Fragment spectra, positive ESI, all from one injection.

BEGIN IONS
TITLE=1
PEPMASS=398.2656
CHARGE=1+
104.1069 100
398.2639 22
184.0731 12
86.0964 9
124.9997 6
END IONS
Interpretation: A weak lead: LPC O-10:0, C18H40NO6P, [M+H]+. Observed at 223 s.
Assigned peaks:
  86.0964 C5H12N+
  104.1069 C5H14NO+
  124.9997 C2H6O4P+
  184.0731 C5H15NO4P+
  398.2639 precursor

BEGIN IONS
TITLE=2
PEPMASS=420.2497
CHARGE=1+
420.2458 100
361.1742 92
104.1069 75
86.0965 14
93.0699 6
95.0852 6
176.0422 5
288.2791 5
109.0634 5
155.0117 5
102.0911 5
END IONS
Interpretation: A weak lead: LPC O-10:0, C18H40NO6P, [M+Na]+. Observed at 224 s.
Assigned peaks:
  86.0965 C5H12N+
  93.0699 C7H9+
  95.0852 C7H11+
  102.0911 C5H12NO+
  104.1069 C5H14NO+
  361.1742 C15H31NaO6P+ loss of C3H9N
  420.2458 precursor

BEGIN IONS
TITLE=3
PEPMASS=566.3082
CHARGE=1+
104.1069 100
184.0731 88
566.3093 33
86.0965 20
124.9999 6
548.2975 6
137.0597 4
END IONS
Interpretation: Ion formula probably C26H49NO10P+. Observed at 223 s.
Assigned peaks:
  86.0965 C5H12N+
  104.1069 C5H14NO+
  124.9999 C2H6O4P+
  137.0597 C8H9O2+
  184.0731 C5H15NO4P+
  548.2975 C26H47NO9P+ loss of H2O
  566.3093 precursor

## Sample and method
Species: Tunicata
Mass spectrometer: Q Exactive
Preparation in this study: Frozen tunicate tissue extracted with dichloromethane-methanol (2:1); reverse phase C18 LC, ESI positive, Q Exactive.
Run details: strain: Didemnum sp 006 RSA SPN Brightorangecrust; method: C18 reverse phase, ESI positive, Q Exactive; material: tunicate tissue; extract: dichloromethane-methanol (2:1)
Project: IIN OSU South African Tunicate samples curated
